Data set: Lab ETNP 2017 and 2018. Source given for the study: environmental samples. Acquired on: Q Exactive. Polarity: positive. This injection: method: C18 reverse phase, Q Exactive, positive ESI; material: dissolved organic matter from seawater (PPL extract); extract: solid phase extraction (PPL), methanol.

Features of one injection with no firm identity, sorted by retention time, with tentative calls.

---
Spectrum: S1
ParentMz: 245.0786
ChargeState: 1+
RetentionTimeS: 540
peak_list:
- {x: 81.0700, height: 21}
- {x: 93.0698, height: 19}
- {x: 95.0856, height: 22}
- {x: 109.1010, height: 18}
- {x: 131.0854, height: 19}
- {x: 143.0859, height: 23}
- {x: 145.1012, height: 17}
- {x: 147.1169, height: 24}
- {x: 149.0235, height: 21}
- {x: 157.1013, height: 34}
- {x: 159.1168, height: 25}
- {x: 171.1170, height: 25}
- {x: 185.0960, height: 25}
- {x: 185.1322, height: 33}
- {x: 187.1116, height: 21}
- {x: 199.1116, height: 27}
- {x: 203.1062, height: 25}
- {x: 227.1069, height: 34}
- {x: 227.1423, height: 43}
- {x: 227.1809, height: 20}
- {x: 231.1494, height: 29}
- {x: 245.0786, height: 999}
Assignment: Best ion formula, uncertain: C12H14NaO4+.

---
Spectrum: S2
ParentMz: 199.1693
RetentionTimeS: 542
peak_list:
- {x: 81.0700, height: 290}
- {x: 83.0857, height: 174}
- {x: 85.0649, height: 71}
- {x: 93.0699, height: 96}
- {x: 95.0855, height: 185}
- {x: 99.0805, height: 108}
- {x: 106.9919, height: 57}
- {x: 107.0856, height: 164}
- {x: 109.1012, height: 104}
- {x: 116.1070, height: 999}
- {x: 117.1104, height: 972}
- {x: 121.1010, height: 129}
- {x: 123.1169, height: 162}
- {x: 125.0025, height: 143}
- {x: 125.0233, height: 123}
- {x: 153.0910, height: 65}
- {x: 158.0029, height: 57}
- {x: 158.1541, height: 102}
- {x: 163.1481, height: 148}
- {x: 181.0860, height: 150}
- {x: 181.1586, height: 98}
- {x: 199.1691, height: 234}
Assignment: Losses from the precursor: 2 H2O to 163.1481. Ion C12H23O2+, likely [M+H]+ of C12H22O2; structure open.

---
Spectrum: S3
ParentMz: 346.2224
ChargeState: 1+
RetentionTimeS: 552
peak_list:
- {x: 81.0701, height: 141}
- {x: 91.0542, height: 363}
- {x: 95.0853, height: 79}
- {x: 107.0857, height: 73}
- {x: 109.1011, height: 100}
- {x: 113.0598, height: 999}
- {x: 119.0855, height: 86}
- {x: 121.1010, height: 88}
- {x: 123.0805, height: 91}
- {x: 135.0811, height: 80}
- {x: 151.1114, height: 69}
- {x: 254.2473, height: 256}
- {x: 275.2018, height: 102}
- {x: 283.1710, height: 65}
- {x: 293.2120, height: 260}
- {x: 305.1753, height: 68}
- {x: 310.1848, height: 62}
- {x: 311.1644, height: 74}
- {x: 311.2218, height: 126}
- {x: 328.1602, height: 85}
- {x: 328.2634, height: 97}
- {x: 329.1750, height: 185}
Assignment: Best ion formula, uncertain: C17H32NO6+. This scan alone may not settle the call.

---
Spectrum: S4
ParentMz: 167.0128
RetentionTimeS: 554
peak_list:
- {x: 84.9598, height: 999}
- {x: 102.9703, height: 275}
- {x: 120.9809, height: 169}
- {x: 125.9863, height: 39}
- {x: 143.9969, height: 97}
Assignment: Likely inorganic or metal-containing ion.

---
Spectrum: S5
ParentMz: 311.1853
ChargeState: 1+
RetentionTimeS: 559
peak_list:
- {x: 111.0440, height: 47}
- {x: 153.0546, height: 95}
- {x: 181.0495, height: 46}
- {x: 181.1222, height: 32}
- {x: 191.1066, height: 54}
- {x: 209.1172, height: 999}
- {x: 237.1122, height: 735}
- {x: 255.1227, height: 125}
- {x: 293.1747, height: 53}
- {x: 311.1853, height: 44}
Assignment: Losses from the precursor: C4H8 to 255.1227. Best ion formula, uncertain: C17H27O5+.

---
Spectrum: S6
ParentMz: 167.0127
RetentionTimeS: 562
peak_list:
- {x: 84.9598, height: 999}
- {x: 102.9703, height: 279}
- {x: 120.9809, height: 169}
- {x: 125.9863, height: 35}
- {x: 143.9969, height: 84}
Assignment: Likely inorganic or metal-containing ion.

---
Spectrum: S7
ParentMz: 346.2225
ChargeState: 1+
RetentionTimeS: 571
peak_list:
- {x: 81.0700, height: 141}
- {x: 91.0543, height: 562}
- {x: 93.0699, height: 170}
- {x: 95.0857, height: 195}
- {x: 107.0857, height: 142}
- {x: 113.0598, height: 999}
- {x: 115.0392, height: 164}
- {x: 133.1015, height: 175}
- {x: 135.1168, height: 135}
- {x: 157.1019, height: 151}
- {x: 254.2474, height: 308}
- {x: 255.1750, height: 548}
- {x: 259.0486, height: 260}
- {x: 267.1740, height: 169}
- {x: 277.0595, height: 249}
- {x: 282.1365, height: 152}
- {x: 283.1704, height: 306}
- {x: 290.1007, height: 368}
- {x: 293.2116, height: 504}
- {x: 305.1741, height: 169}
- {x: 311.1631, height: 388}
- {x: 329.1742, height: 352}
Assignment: Composition C17H32NO6+; not identified further. This scan alone may not settle the call.

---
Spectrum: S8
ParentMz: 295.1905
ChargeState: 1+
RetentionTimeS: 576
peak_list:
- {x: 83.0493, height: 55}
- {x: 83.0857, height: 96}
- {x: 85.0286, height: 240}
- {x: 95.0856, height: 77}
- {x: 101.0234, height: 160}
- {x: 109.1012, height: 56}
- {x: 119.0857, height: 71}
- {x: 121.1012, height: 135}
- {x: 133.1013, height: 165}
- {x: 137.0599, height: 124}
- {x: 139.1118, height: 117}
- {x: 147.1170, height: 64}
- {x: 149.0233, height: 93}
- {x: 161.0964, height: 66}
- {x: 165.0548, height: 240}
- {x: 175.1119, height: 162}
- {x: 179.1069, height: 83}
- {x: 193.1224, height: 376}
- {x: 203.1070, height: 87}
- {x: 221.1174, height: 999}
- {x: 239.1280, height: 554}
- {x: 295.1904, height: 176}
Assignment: Losses from the precursor: C4H8 to 239.1280. Ion C17H27O4+, likely [M+H]+ of C17H26O4; structure open.

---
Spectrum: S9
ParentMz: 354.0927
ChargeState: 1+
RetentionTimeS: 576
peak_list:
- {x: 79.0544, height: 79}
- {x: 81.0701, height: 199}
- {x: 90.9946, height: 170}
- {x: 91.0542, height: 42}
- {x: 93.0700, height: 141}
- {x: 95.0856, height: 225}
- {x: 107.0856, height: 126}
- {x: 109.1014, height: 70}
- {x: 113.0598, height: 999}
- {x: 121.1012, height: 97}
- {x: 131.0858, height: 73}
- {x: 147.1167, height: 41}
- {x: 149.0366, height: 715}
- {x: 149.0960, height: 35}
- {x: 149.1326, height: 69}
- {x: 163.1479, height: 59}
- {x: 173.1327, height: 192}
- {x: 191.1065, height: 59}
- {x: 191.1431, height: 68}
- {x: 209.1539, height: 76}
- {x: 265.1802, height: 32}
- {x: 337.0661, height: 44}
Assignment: Low-mass fragments fit 131.0858 C10H11+, 121.1012 C9H13+, 113.0598 C6H9O2+, 107.0856 C8H11+, 95.0856 C7H11+, 93.0700 C7H9+, 81.0701 C6H9+, 79.0544 C6H7+. Candidate ion formulas, none certain: C17H21ClNO3S+ 0.38. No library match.

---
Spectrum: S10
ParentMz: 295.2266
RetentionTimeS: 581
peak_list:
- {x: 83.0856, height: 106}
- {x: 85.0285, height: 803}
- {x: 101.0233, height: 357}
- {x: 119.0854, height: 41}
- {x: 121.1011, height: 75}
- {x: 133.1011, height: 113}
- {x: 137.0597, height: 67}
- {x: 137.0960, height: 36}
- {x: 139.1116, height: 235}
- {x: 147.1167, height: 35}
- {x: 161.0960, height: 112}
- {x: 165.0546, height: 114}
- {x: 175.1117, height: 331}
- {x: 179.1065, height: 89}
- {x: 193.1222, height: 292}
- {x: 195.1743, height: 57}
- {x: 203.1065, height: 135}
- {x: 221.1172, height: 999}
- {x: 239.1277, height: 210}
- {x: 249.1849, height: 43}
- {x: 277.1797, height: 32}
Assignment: Composition C18H31O3+; not identified further. This scan alone may not settle the call.

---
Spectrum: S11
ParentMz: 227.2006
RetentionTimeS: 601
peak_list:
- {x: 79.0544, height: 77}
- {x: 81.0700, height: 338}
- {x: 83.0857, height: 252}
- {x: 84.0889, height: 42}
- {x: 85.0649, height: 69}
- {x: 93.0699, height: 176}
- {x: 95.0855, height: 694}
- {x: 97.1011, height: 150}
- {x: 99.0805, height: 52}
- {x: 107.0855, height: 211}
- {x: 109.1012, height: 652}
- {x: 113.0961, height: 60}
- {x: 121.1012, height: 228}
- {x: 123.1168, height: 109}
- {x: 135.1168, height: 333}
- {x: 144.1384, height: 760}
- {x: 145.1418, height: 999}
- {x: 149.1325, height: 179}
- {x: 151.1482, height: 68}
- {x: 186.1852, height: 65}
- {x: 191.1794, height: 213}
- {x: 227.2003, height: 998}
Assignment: Losses from the precursor: 2 H2O to 191.1794. Ion C14H27O2+, likely [M+H]+ of C14H26O2; structure open.
Chance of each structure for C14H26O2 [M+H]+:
14-hydroxytetradec-9-en-2-one, CC(=O)CCCCCCC=CCCCCO 0.26
other 0.74

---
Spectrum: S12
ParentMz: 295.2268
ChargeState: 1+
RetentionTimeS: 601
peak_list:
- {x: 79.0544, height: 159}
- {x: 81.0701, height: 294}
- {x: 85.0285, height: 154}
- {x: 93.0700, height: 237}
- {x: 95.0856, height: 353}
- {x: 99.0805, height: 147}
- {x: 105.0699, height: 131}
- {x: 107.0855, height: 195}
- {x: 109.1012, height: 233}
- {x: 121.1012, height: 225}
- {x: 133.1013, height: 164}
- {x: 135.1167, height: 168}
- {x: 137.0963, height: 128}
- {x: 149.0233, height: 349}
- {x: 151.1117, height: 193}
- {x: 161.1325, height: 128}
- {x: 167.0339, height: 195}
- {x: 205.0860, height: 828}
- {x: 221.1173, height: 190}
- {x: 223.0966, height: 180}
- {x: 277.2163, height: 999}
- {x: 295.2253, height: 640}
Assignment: Losses from the precursor: H2O to 277.2163. Ion C18H31O3+, likely [M+H]+ of C18H30O3; structure open.

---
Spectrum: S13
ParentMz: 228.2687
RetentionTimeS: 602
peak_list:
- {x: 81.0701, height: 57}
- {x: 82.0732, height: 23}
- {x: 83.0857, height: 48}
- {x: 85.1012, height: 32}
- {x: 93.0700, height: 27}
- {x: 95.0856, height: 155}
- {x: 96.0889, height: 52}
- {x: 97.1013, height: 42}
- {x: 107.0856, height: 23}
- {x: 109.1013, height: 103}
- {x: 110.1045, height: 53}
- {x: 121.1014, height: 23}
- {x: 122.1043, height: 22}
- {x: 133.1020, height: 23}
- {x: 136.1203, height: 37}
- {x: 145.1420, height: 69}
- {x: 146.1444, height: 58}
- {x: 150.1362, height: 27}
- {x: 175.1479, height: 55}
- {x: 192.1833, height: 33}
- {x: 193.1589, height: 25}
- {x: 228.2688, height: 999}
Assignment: Best ion formula, uncertain: C15H34N+.

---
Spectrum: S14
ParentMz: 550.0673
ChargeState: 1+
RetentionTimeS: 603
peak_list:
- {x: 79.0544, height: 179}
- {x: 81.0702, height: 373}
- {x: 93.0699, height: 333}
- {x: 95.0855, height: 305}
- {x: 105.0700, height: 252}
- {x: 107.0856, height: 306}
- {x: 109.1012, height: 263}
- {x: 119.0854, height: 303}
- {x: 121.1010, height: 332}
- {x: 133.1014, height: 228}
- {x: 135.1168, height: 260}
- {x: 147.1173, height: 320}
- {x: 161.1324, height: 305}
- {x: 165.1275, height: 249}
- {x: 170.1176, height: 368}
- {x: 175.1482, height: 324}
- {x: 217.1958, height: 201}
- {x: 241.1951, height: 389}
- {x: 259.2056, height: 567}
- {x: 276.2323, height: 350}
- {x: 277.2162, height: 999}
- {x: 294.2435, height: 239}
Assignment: Low-mass fragments fit 170.1176 C9H16NO2+, 161.1324 C12H17+, 147.1173 C11H15+, 121.1010 C9H13+, 107.0856 C8H11+, 95.0855 C7H11+, 93.0699 C7H9+, 81.0702 C6H9+. Formula: undetermined. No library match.

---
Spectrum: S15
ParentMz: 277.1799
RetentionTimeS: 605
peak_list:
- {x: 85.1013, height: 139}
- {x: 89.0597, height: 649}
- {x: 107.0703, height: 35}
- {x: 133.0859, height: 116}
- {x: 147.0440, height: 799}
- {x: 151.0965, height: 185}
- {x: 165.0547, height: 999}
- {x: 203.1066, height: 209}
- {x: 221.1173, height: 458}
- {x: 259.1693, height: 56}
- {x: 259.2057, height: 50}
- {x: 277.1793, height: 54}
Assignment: Losses from the precursor: C4H8 to 221.1173. Tentatively 3,5-Di-tert-butyl-4-hydroxycinnamic acid, (E)-, CC(C)(C)c1cc(C=CC(=O)O)cc(C(C)(C)C)c1O or a related isomer (C17H24O3, [M+H]+).
Chance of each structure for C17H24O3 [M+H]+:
3,5-Di-tert-butyl-4-hydroxycinnamic acid, (E)-, CC(C)(C)c1cc(C=CC(=O)O)cc(C(C)(C)C)c1O 0.17
other 0.83

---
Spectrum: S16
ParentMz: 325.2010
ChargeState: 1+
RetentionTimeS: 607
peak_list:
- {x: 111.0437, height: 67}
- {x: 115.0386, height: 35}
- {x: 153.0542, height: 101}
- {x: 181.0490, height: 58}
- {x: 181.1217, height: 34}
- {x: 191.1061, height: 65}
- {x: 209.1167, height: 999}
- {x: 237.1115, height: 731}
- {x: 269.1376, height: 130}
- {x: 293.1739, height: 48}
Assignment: Losses from the precursor: C4H8 to 269.1376. Ion C18H29O5+, likely [M+H]+ of C18H28O5; structure open.

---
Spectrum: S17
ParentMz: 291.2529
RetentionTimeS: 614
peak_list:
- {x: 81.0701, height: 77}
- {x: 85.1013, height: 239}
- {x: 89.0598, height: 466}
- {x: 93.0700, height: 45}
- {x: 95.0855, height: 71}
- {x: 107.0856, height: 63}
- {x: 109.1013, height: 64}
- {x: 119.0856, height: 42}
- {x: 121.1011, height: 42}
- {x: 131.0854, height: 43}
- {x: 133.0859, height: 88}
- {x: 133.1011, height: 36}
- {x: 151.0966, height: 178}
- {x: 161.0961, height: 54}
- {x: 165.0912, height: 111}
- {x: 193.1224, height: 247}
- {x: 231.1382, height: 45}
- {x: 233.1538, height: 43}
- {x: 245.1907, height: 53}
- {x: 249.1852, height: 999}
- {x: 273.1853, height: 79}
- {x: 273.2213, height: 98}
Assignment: Ion C16H35O4+, likely [M+H]+ of C16H34O4; structure open.

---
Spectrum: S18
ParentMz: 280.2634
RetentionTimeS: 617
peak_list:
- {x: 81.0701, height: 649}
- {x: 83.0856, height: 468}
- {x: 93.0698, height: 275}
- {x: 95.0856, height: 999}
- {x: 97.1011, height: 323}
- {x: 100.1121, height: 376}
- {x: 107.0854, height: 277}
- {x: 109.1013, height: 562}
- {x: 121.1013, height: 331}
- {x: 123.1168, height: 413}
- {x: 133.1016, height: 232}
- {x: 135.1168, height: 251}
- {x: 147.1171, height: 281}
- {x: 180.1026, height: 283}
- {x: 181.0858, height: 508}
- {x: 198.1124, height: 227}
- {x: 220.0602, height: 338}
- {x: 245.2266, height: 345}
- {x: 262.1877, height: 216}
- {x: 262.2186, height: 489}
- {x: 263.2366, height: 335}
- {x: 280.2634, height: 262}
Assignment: Losses from the precursor: NH3 to 263.2366, H2O + NH3 to 245.2266. A weak lead: FA 18:2 amide, C18H33NO, [M+H]+.

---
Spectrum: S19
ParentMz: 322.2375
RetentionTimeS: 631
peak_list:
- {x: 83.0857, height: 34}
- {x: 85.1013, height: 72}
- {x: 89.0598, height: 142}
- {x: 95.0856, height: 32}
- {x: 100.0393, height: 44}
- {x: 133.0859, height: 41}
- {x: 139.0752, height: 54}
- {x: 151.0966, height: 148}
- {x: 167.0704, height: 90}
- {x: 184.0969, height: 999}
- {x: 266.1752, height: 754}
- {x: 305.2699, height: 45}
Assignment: Losses from the precursor: C4H8 to 266.1752. Ion C19H32NO3+, likely [M+H]+ of C19H31NO3; structure open.

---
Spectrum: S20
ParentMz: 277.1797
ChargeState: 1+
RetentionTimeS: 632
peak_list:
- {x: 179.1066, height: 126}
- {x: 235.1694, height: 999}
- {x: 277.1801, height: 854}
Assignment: Losses from the precursor: C2H2O to 235.1694. Ion C17H25O3+, likely [M+H]+ of C17H24O3; structure open.
Chance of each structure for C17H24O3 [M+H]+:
(3,6-ditert-butyl-2-formylphenyl) acetate, CC(=O)Oc1c(C(C)(C)C)ccc(C(C)(C)C)c1C=O 0.09
(2,6-ditert-butyl-4-formylphenyl) acetate, CC(=O)Oc1c(C(C)(C)C)cc(C=O)cc1C(C)(C)C 0.04
CC(=O)OC=C1C=C(C(C)(C)C)C(=O)C(C(C)(C)C)=C1 0.03
other 0.84

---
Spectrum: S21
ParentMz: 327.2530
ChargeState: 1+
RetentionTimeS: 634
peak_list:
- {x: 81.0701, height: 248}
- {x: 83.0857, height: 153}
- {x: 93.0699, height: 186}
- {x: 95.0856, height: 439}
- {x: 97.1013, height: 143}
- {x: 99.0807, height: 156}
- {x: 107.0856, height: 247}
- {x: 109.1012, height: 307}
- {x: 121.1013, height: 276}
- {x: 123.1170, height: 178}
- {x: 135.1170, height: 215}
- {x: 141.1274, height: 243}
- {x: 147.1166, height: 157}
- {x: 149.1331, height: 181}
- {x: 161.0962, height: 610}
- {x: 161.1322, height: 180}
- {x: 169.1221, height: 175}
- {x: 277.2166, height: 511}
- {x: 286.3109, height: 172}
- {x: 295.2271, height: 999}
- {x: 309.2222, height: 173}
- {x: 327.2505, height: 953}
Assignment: Losses from the precursor: CH4O to 295.2271. Low-mass fragments fit 141.1274 C9H17O+, 135.1170 C10H15+, 121.1013 C9H13+, 109.1012 C8H13+, 107.0856 C8H11+, 95.0856 C7H11+, 93.0699 C7H9+, 81.0701 C6H9+. Candidate ion formulas, none certain: C19H35O4+ 0.82. The first would be C19H34O4 as [M+H]+. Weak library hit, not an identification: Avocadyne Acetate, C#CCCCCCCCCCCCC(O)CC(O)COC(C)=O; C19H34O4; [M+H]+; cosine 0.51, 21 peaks. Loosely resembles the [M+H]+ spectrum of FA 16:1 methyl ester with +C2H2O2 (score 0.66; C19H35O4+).

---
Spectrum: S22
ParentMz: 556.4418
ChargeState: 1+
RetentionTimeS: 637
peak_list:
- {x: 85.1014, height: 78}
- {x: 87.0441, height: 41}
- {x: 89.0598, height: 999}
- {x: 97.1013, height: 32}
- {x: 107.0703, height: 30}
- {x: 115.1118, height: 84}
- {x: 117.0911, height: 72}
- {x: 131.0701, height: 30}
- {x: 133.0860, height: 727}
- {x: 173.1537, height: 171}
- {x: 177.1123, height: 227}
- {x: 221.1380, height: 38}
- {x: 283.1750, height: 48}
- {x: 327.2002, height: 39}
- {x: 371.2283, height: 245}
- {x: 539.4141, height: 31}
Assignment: [M+NH4]+ of C28H58O9; probably Octaethylene glycol monododecyl ether, CCCCCCCCCCCCOCCOCCOCCOCCOCCOCCOCCOCCO or a near isomer. Class: Organooxygen compounds.
Chance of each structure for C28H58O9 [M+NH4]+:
Octaethylene glycol monododecyl ether, CCCCCCCCCCCCOCCOCCOCCOCCOCCOCCOCCOCCO 0.72
other 0.28
